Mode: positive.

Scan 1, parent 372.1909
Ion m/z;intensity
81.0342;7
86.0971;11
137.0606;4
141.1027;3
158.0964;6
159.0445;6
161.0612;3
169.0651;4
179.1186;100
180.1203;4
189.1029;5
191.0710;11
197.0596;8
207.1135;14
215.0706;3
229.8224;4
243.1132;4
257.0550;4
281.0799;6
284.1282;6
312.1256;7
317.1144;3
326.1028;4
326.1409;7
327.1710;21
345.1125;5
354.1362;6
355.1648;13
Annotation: Neutral losses: CH3NO to 327.1710. Candidate ion formulas, none certain: C20H26N3O4+ 0.86. The first would be C20H25N3O4 as [M+H]+. Under C20H26N3O4+: peaks explained: 327.1710 C19H23N2O3+, 326.1409 C19H20NO4+, 312.1256 C18H18NO4+, 207.1135 C11H15N2O2+, 191.0710 C11H11O3+, 189.1029 C11H13N2O+, 179.1186 C10H15N2O+, 159.0445 C10H7O2+, 158.0964 C11H12N+, 137.0606 C8H9O2+, 86.0971 C5H12N+, 81.0342 C5H5O+. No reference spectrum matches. Retention 10.8 min.

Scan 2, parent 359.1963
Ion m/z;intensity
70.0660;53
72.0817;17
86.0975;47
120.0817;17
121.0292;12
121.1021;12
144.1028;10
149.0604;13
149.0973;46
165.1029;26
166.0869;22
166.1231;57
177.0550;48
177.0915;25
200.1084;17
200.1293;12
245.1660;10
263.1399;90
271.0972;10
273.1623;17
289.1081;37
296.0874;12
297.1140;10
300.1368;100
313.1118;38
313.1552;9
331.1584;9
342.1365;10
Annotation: Low-mass fragments fit 166.1231 C10H16NO+, 165.1029 C9H13N2O+, 149.0973 C10H13O+, 144.1028 C7H14NO2+, 121.1021 C9H13+, 120.0817 C8H10N+, 72.0817 C4H10N+, 70.0660 C4H8N+. Candidate ion formulas, none certain: C20H27N2O4+ 0.44. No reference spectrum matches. Retention 10.8 min.

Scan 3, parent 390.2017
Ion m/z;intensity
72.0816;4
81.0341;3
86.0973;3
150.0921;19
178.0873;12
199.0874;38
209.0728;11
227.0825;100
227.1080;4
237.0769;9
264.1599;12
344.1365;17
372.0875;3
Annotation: Ion formula probably C20H28N3O5+. (p = 0.53). Retention 10.8 min.
Peak assignments: m/z 150.0921 C9H12NO+ | m/z 178.0873 C10H12NO2+ | m/z 199.0874 C12H11N2O+ | m/z 209.0728 C13H9N2O+ | m/z 227.0825 C13H11N2O2+ | m/z 237.0769 C12H13O5+ | m/z 264.1599 C15H22NO3+

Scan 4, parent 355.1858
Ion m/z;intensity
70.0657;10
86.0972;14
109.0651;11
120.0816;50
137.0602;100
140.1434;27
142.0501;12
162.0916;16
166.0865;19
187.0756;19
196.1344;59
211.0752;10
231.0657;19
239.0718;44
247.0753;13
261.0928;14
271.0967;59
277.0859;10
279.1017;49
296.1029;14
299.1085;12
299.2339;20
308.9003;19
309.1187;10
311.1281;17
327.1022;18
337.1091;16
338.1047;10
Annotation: Low-mass fragments fit 142.0501 C6H8NO3+, 140.1434 C9H18N+, 120.0816 C8H10N+, 109.0651 C7H9O+, 86.0972 C5H12N+, 70.0657 C4H8N+. Candidate ion formulas, none certain: C17H27N2O6+ 0.13. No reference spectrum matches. Retention 10.8 min.

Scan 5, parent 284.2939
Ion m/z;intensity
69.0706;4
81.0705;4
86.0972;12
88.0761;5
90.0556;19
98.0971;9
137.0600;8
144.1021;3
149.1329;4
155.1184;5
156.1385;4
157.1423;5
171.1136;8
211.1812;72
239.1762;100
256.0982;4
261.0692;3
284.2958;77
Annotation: Low-mass fragments fit 98.0971 C6H12N+, 86.0972 C5H12N+. No formula scored well. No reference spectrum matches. Retention 10.8 min.

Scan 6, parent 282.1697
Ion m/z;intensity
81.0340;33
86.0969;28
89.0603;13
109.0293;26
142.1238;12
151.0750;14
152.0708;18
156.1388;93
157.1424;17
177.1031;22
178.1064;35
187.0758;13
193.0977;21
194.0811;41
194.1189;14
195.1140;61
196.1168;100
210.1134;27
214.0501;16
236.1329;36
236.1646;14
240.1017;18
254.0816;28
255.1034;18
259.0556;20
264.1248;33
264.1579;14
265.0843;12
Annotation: Likely formula C15H23NO4 ([M+H]+, ion C15H24NO4+). Retention 10.9 min.

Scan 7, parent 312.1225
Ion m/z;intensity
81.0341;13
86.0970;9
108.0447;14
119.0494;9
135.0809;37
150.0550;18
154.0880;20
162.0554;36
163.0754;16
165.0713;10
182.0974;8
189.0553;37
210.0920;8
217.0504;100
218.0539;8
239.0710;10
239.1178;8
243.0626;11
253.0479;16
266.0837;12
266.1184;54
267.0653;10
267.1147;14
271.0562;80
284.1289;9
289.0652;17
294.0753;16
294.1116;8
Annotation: Likely formula C18H17NO4 ([M+H]+, ion C18H18NO4+). (p = 0.78). Retention 10.9 min.
Peak assignments: m/z 81.0341 C5H5O+ | m/z 108.0447 C6H6NO+ | m/z 119.0494 C8H7O+ | m/z 135.0809 C9H11O+ | m/z 150.0550 C8H8NO2+ | m/z 162.0554 C9H8NO2+ | m/z 163.0754 C10H11O2+ | m/z 165.0713 C13H9+ | m/z 182.0974 C13H12N+ | m/z 189.0553 C11H9O3+ | m/z 210.0920 C14H12NO+ | m/z 217.0504 C12H9O4+ (C6H9N lost) | m/z 239.0710 C15H11O3+ (C3H7NO lost) | m/z 266.1184 C17H16NO2+ (CH2O2 lost) | m/z 284.1289 C17H18NO3+ (CO lost)

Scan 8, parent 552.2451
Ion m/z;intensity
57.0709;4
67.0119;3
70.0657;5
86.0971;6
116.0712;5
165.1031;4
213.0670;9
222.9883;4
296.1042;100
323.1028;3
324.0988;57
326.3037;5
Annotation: Low-mass fragments fit 116.0712 C5H10NO2+, 86.0971 C5H12N+, 70.0657 C4H8N+. No formula scored well. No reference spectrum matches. Retention 10.9 min.

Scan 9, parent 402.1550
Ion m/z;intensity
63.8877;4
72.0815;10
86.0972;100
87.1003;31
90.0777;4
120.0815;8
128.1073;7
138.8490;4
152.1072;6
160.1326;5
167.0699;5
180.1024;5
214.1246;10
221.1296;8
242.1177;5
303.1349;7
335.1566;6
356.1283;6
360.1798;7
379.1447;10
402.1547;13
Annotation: Low-mass fragments fit 128.1073 C7H14NO+, 120.0815 C8H10N+, 86.0972 C5H12N+, 72.0815 C4H10N+. No formula scored well. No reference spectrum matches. Retention 10.9 min.

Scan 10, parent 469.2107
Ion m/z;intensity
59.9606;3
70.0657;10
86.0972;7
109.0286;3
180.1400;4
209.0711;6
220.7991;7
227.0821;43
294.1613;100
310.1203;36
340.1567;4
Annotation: Low-mass fragments fit 86.0972 C5H12N+, 70.0657 C4H8N+. No formula scored well. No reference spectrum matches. Retention 11.0 min.

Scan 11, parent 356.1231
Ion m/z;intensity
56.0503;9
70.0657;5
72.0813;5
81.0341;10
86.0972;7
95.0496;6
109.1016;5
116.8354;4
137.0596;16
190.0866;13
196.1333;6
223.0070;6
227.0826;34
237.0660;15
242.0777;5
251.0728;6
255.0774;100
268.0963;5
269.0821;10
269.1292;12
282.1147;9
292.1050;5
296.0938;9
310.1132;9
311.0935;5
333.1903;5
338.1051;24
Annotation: Neutral losses: C5H7NO3 to 227.0826. Low-mass fragments fit 109.1016 C8H13+, 95.0496 C6H7O+, 86.0972 C5H12N+, 81.0341 C5H5O+, 72.0813 C4H10N+, 70.0657 C4H8N+, 56.0503 C3H6N+. Candidate ion formulas, none certain: C16H20F2N3O2S+ 0.27. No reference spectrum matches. Retention 11.0 min.

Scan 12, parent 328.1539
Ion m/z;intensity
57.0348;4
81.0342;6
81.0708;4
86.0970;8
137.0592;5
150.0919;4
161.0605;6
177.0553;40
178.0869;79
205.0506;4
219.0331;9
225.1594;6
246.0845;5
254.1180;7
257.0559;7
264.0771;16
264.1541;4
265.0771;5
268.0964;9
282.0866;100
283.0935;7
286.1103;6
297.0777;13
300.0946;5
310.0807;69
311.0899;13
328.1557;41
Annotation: Ion formula probably C19H22NO4+. Retention 11.0 min.

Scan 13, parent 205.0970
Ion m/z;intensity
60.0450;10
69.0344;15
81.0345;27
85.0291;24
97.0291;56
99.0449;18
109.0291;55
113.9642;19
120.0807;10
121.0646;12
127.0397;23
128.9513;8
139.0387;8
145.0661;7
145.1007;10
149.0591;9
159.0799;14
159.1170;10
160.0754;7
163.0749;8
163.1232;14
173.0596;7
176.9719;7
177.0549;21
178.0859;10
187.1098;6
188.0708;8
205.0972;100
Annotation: Neutral losses: NH3 to 188.0708, HCN to 178.0859, CH3NO to 160.0754. Candidate ion formulas, none certain: C11H13N2O2+ 0.79. The first would be C11H12N2O2 as [M+H]+. Under C11H13N2O2+: peaks explained: 188.0708 C11H10NO2+, 160.0754 C10H10NO+, 145.0661 C10H9O+, 121.0646 C8H9O+, 120.0807 C8H10N+, 109.0291 C6H5O2+, 99.0449 C5H7O2+, 97.0291 C5H5O2+, 85.0291 C4H5O2+, 81.0345 C5H5O+, 69.0344 C4H5O+, 60.0450 C2H6NO+. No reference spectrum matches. Retention 11.1 min.

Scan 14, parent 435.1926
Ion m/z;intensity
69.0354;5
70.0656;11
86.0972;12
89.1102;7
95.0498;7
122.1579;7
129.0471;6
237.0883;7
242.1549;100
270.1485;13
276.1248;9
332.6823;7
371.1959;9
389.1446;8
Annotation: Low-mass fragments fit 95.0498 C6H7O+, 86.0972 C5H12N+, 70.0656 C4H8N+. No formula scored well. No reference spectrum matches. Retention 11.1 min.

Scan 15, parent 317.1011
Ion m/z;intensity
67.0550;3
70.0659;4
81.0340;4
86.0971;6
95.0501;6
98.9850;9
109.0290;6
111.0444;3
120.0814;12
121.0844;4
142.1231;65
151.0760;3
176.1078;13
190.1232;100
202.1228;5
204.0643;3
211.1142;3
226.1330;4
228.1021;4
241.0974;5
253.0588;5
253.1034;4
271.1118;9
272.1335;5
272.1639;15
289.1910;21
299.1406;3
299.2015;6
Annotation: Low-mass fragments fit 142.1231 C8H16NO+, 120.0814 C8H10N+, 109.0290 C6H5O2+, 95.0501 C6H7O+, 86.0971 C5H12N+. No formula scored well. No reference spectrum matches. Retention 11.1 min.

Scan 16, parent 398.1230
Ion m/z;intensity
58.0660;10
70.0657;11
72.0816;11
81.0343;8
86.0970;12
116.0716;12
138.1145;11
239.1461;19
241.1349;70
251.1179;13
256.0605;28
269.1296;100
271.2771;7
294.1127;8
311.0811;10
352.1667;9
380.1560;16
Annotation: Low-mass fragments fit 116.0716 C5H10NO2+, 86.0970 C5H12N+, 81.0343 C5H5O+, 72.0816 C4H10N+, 70.0657 C4H8N+, 58.0660 C3H8N+. No formula scored well. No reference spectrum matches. Retention 11.2 min.

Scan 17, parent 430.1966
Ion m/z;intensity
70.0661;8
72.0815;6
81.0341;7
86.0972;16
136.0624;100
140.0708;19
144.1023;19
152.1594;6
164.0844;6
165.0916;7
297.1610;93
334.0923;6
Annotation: Low-mass fragments fit 144.1023 C7H14NO2+, 136.0624 C5H6N5+, 86.0972 C5H12N+, 81.0341 C5H5O+, 72.0815 C4H10N+. No formula scored well. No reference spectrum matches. Retention 11.2 min.

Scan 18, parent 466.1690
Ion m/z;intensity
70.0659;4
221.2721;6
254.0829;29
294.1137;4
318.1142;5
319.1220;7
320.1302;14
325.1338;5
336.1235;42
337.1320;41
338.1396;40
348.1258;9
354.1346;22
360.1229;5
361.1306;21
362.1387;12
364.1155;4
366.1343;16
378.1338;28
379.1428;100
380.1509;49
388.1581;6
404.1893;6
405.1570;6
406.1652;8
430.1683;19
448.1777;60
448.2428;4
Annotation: [M+Na]+ of C21H25N5O6; best candidate, uncertain: Lometrexol, N=c1nc(O)c2c([nH]1)NCC(CCc1ccc(C(=O)NC(CCC(=O)O)C(=O)O)cc1)C2. Class: Carboxylic acids and derivatives. (p = 0.62). Retention 11.2 min.
Ranked candidates for C21H25N5O6 [M+Na]+: 62% Lometrexol, N=c1nc(O)c2c([nH]1)NCC(CCc1ccc(C(=O)NC(CCC(=O)O)C(=O)O)cc1)C2 | 38% something else
Peak assignments: m/z 70.0659 C4H8N+ | m/z 254.0829 C15H12NO3+ | m/z 294.1137 C18H16NO3+ | m/z 337.1320 C18H17N4O3+ | m/z 361.1306 C20H17N4O3+ | m/z 379.1428 C20H19N4O4+ (CH6NNaO2 lost)

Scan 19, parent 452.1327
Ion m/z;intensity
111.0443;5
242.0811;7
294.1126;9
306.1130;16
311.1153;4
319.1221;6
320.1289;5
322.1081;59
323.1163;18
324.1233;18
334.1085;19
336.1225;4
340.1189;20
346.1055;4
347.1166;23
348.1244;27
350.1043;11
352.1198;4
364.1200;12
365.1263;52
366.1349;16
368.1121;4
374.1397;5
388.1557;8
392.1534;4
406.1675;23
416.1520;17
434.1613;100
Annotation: Neutral losses: C3H2O3 to 366.1349. Low-mass fragments fit 111.0443 C6H7O2+. No formula scored well. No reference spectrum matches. Retention 11.2 min.

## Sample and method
Source given for the study: cereal vinegar sediment (food)
MS platform: Q Exactive HF-X
Material: cereal vinegar sediment
Method: positive mode, HSS T3, Q Exactive HF-X
Extract: 80% methanol
Data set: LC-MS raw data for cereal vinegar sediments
